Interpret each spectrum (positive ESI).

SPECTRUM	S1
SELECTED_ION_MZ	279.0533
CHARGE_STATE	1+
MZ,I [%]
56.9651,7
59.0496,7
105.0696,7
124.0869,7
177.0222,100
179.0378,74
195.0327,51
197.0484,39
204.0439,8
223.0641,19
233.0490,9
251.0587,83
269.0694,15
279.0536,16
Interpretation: Probably not a sample metabolite as such: calcium adduct ion, CaC12H15O5+. Eluted at 3.9 min.

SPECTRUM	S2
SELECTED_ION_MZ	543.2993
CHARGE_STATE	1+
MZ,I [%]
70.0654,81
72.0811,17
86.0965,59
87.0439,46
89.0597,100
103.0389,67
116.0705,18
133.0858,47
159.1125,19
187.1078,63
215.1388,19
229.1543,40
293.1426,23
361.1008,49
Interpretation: By mass alone: 159.1125 C7H15N2O2+, 116.0705 C5H10NO2+, 103.0389 C4H7O3+, 89.0597 C4H9O2+, 87.0439 C4H7O2+, 86.0965 C5H12N+, 72.0811 C4H10N+, 70.0654 C4H8N+. Formula: undetermined. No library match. Eluted at 2.9 min.

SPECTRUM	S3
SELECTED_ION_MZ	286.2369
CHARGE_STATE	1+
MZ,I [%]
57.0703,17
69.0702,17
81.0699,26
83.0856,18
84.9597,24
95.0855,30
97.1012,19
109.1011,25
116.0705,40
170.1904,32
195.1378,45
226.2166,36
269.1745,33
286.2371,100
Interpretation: Mass differences fit C2H4O2 to 226.2166. Tentative formulas, best first: C16H32NO3+ (score 0.89, explains 74%). Top candidate: [M+H]+ of C16H31NO3. If C16H32NO3+: fragments: 226.2166 C14H28NO+, 170.1904 C11H24N+, 116.0705 C5H10NO2+, 109.1011 C8H13+, 97.1012 C7H13+, 95.0855 C7H11+, 83.0856 C6H11+, 81.0699 C6H9+, 69.0702 C5H9+, 57.0703 C4H9+. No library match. Eluted at 5.5 min.

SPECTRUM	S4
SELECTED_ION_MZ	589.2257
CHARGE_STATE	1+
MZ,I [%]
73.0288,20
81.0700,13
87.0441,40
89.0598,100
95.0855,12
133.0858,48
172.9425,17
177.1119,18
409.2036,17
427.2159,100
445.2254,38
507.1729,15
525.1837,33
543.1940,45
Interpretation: By mass alone: 95.0855 C7H11+, 89.0598 C4H9O2+, 87.0441 C4H7O2+, 81.0700 C6H9+, 73.0288 C3H5O2+. Formula: undetermined. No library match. Eluted at 4.4 min.

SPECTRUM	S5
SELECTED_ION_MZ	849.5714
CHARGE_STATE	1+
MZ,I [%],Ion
79.0544,45,C6H7+
81.0335,73,C5H5O+
81.0699,28,C6H9+
83.0491,36,C5H7O+
91.0542,32,C7H7+
93.0698,29,C7H9+
95.0491,34,C6H7O+
105.0697,27,C8H9+
123.0803,19,C8H11O+
131.0855,24,C10H11+
157.1012,20,C12H13+
353.2478,100,C24H33O2+
371.2581,99,C24H35O3+
389.2694,27,C24H37O4+
Interpretation: Tentative composition C48H81O12+. This scan alone may not settle the call. Eluted at 3.9 min.

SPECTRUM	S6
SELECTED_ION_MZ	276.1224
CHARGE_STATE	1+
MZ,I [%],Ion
91.0542,20,C7H7+
131.0855,4,
188.1069,7,C12H14NO+
194.0958,4,C14H12N+
203.1006,5,
212.1068,5,C14H14NO+
213.1033,4,
222.1089,4,
230.1175,100,C14H16NO2+
231.1186,8,
234.9515,37,
240.1195,5,
257.9675,8,
258.2060,34,
Interpretation: Ion C15H18NO4+, likely [M+H]+ of C15H17NO4; structure open. Eluted at 3.8 min.

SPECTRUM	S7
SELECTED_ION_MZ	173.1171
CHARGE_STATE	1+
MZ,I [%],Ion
55.0547,5,C4H7+
67.0545,22,C5H7+
69.0701,10,C5H9+
71.0493,8,C4H7O+
86.0964,6,
93.0698,5,C7H9+
95.0854,100,C7H11+
96.0887,4,
113.0959,5,C7H13O+
114.0912,6,
122.0190,13,
146.0599,4,
150.0141,19,
154.0750,7,
Interpretation: Ion C9H17O3+, likely [M+H]+ of C9H16O3; structure open. Eluted at 3.3 min.
Candidates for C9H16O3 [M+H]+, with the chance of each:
- [(2S,3S,4S)-2,3-dimethyloxan-4-yl] acetate, CC(=O)OC1CCOC(C)C1C 0.05
- methyl 4-hydroxy-1-methylcyclohexane-1-carboxylate, COC(=O)C1(C)CCC(O)CC1 0.03
- (5,6-dimethyloxan-3-yl) acetate, CC(=O)OC1COC(C)C(C)C1 0.03
- none of these 0.89

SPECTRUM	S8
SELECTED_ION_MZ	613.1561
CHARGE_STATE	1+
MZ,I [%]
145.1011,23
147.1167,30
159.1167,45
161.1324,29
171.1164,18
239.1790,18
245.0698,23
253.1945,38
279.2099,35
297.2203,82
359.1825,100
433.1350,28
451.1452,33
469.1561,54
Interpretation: By mass alone: 171.1164 C13H15+, 161.1324 C12H17+, 159.1167 C12H15+, 147.1167 C11H15+, 145.1011 C11H13+. Tentative formulas, best first: C21H34NaO19+ (score 0.08, explains 96%). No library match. Eluted at 3.1 min.

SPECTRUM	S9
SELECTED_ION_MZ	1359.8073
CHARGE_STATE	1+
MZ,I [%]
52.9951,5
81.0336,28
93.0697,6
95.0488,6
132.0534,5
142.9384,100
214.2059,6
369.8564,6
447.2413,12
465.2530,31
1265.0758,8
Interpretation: By mass alone: 93.0697 C7H9+, 81.0336 C5H5O+. Formula: undetermined. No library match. Eluted at 4.9 min.

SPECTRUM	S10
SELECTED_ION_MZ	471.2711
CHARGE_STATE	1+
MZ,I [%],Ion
59.0495,9,C3H7O+
81.0699,6,C6H9+
87.0805,9,C5H11O+
89.0596,7,
119.0853,6,C9H11+
147.1167,10,C11H15+
148.1200,7,
171.1378,32,C10H19O2+
385.1370,9,
403.1461,38,
410.1819,7,
411.2514,19,C24H36NaO4+
426.1622,8,
471.2713,100,C26H40NaO6+ (precursor)
Interpretation: Tentative composition C26H40NaO6+. Eluted at 5.2 min.

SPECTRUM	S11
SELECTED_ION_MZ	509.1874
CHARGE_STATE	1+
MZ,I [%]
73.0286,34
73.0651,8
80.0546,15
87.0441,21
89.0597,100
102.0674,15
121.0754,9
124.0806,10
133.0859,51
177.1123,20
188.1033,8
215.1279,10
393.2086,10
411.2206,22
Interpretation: By mass alone: 121.0754 C7H9N2+, 89.0597 C4H9O2+, 87.0441 C4H7O2+, 73.0651 C4H9O+, 73.0286 C3H5O2+. Formula: undetermined. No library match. Eluted at 4.4 min.

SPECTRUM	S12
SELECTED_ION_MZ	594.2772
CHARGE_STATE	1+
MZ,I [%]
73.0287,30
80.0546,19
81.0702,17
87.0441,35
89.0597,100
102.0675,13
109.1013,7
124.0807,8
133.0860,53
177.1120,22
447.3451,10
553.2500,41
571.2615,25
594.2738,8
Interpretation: By mass alone: 109.1013 C8H13+, 89.0597 C4H9O2+, 87.0441 C4H7O2+, 81.0702 C6H9+, 73.0287 C3H5O2+. Tentative formulas, best first: C26H44NO14+ (score 0.27, explains 79%). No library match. Eluted at 4.5 min.

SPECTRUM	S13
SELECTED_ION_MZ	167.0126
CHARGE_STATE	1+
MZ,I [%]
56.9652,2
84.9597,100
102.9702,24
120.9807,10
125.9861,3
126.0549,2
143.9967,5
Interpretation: Probably not a sample metabolite as such: calcium adduct ion, CaC5H7N2O2+. Eluted at 2.7 min.

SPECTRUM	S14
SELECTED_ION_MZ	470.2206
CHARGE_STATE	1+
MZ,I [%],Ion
70.0654,32,C4H8N+
86.0964,15,C5H12N+
87.0440,17,C4H7O2+
89.0596,9,C4H9O2+
142.0862,9,C7H12NO2+
144.0656,9,C6H10NO3+
213.1633,15,C16H21+
251.1793,22,C19H23+
269.1900,8,C19H25O+
354.2432,10,
372.2534,100,C23H34NO3+
373.2565,15,
390.2646,38,C23H36NO4+
470.2186,78,C23H36NO7S+ (precursor)
Interpretation: Tentative composition C23H36NO7S+. Eluted at 2.7 min.

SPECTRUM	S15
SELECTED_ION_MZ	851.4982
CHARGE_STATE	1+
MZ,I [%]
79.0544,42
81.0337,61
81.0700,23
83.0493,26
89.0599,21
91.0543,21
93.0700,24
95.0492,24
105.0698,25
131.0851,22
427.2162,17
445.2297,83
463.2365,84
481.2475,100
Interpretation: By mass alone: 131.0851 C10H11+, 105.0698 C8H9+, 95.0492 C6H7O+, 93.0700 C7H9+, 91.0543 C7H7+, 89.0599 C4H9O2+, 83.0493 C5H7O+, 81.0700 C6H9+, 81.0337 C5H5O+, 79.0544 C6H7+. Formula: undetermined. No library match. Eluted at 4.6 min.

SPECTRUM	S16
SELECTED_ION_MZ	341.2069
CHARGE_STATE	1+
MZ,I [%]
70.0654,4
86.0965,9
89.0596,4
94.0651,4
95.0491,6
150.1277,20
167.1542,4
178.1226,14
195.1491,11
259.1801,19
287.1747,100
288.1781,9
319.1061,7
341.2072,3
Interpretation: Mass differences fit 3 H2O to 287.1747, C6H10O4 to 195.1491. By mass alone: 150.1277 C10H16N+, 95.0491 C6H7O+, 86.0965 C5H12N+. Tentative formulas, best first: C17H29N2O5+ (score 0.43, explains 90%). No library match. Eluted at 2.9 min.

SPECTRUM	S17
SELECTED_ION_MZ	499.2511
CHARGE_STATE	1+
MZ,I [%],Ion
67.0546,18,C5H7+
81.0700,30,C6H9+
89.0597,45,C4H9O2+
93.0698,30,C7H9+
95.0855,27,C7H11+
107.0856,26,C8H11+
109.1011,21,C8H13+
119.0857,17,C9H11+
133.0861,26,
171.1379,35,C10H19O2+
379.2093,20,C19H32NaO6+
429.2999,33,
439.2300,39,C21H36NaO8+
499.2489,100,C23H40NaO10+ (precursor)
Interpretation: Tentative composition C23H40NaO10+. Eluted at 4.7 min.

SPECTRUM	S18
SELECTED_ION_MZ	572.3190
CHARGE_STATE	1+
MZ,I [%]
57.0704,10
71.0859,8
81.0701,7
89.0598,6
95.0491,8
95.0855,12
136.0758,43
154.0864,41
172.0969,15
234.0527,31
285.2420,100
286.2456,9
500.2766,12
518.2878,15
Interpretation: Mass differences fit 3 H2O to 518.2878. By mass alone: 172.0969 C8H14NO3+, 154.0864 C8H12NO2+, 136.0758 C8H10NO+, 95.0855 C7H11+, 95.0491 C6H7O+, 89.0598 C4H9O2+, 81.0701 C6H9+, 71.0859 C5H11+, 57.0704 C4H9+. Tentative formulas, best first: C25H51NO11P+ (score 0.40, explains 96%); C30H47NNaO8+ (score 0.13, explains 96%); C32H46NO8+ (score 0.09, explains 96%). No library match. Eluted at 5.6 min.

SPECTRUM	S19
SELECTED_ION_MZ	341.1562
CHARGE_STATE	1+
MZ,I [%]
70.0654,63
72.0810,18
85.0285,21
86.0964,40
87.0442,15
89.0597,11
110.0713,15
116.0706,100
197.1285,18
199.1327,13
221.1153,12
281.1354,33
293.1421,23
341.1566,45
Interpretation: Mass differences fit C2H4O2 to 281.1354. By mass alone: 116.0706 C5H10NO2+, 110.0713 C5H8N3+, 89.0597 C4H9O2+, 87.0442 C4H7O2+, 86.0964 C5H12N+, 85.0285 C4H5O2+, 72.0810 C4H10N+, 70.0654 C4H8N+. Tentative formulas, best first: C13H21N6O5+ (score 0.25, explains 91%). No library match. Eluted at 2.7 min.

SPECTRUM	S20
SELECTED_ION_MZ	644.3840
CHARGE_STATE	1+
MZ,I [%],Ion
57.0704,12,C4H9+
71.0858,12,C5H11+
81.0701,9,C6H9+
85.0286,15,C4H5O2+
89.0597,19,C4H9O2+
91.0391,13,C3H7O3+
95.0855,19,C7H11+
109.1011,9,C8H13+
145.0495,9,C6H9O4+
163.0600,11,C6H11O5+
199.1482,8,C15H19+
211.2057,23,C14H27O+
285.2420,100,C17H33O3+
303.2521,27,C17H35O4+
Interpretation: Tentative composition C29H58NO14+. Eluted at 5.5 min.

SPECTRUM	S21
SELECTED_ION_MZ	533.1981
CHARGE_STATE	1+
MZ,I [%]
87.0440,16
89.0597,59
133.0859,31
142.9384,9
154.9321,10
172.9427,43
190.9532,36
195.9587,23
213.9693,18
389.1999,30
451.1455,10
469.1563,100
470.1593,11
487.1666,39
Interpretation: By mass alone: 89.0597 C4H9O2+, 87.0440 C4H7O2+. Formula: undetermined. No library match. Eluted at 3.7 min.

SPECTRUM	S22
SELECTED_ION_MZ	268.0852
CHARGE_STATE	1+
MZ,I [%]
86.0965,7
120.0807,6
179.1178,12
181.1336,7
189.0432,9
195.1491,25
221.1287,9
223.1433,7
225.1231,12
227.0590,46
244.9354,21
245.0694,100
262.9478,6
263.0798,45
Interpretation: By mass alone: 120.0807 C8H10N+, 86.0965 C5H12N+. Formula: undetermined. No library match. Eluted at 3.2 min.

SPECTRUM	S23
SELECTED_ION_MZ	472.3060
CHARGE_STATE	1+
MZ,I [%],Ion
73.0286,7,C3H5O2+
81.0701,9,C6H9+
87.0441,9,C4H7O2+
89.0598,33,
95.0857,7,C7H11+
105.0699,6,C8H9+
107.0856,7,C8H11+
109.1010,6,C8H13+
133.0861,15,
133.1011,7,
251.1250,7,
355.2629,9,C24H35O2+
356.2671,5,
472.3056,100,C28H42NO5+ (precursor)
Interpretation: Tentative composition C28H42NO5+. This scan alone may not settle the call. Eluted at 4.2 min.

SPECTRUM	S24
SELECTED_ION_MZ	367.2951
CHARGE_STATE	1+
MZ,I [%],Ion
67.0546,1,C5H7+
81.0698,2,C6H9+
85.0285,5,C4H5O2+
87.0440,3,C4H7O2+
93.0699,1,C7H9+
95.0855,2,C7H11+
109.1012,2,C8H13+
121.1011,1,C9H13+
195.1127,3,C10H15N2O2+
263.2478,5,C17H31N2+
281.2583,18,C17H33N2O+
282.2614,2,
307.1869,2,
367.2958,100,C21H39N2O3+ (precursor)
Interpretation: Tentative composition C21H39N2O3+. Eluted at 5.5 min.

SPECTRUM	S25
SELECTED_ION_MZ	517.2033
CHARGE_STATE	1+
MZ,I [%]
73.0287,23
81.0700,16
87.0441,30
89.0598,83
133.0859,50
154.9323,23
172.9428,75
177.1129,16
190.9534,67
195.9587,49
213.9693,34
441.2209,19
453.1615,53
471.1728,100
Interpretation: By mass alone: 89.0598 C4H9O2+, 87.0441 C4H7O2+, 81.0700 C6H9+, 73.0287 C3H5O2+. Formula: undetermined. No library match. Eluted at 4.5 min.

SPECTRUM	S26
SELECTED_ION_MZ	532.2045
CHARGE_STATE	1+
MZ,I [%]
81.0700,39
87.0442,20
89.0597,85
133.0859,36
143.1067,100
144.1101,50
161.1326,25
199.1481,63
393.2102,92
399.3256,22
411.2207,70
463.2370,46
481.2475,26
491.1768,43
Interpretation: By mass alone: 161.1326 C12H17+, 143.1067 C8H15O2+, 89.0597 C4H9O2+, 87.0442 C4H7O2+, 81.0700 C6H9+. Formula: undetermined. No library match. Eluted at 4.4 min.

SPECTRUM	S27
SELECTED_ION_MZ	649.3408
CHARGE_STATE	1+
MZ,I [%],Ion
81.0700,15,C6H9+
89.0597,34,C4H9O2+
91.0543,12,C7H7+
105.0698,12,C8H9+
131.0856,15,C10H11+
133.0861,18,
143.0859,13,C11H11+
155.0105,19,
171.1167,17,C13H15+
211.1483,12,C16H19+
271.1690,46,C18H23O2+
272.1722,17,
331.1905,12,C20H27O4+
649.3411,100,C29H54NaO14+ (precursor)
Interpretation: Tentative composition C29H54NaO14+. Eluted at 5.5 min.

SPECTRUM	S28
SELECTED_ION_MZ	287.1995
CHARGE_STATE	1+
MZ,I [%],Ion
56.9652,31,
81.0700,26,C6H9+
93.0699,23,C7H9+
95.0855,25,C7H11+
97.0647,52,C6H9O+
107.0855,16,C8H11+
109.0646,23,C7H9O+
173.1322,42,C13H17+
228.1447,29,
237.1504,20,
246.1563,38,
255.1609,37,
269.1896,22,C19H25O+
287.1998,100,C19H27O2+ (precursor)
Interpretation: Ion C19H27O2+, likely [M+H]+ of C19H26O2; structure open. Eluted at 5.0 min.

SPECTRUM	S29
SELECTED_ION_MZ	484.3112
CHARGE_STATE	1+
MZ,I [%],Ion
81.0701,8,C6H9+
85.0648,10,C5H9O+
89.0597,7,C4H9O2+
93.0698,7,C7H9+
95.0854,9,C7H11+
103.0390,7,C4H7O3+
119.0854,7,C9H11+
121.1010,7,C9H13+
171.1380,100,C10H19O2+
363.2147,9,
413.3047,32,
415.1469,8,
423.2401,13,
431.3158,8,
Interpretation: Ion C22H46NO10+, likely [M+NH4]+ of C22H42O10; structure open. This ion alone may not settle the call. Eluted at 5.2 min.

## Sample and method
Source: Homo sapiens
Instrument: Q Exactive
Study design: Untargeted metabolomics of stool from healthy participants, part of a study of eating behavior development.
Material: stool
Extract: ethanol-water (9:1)
Method: C18 RP-UHPLC, Q Exactive, positive mode
Clinical group: healthy
Title: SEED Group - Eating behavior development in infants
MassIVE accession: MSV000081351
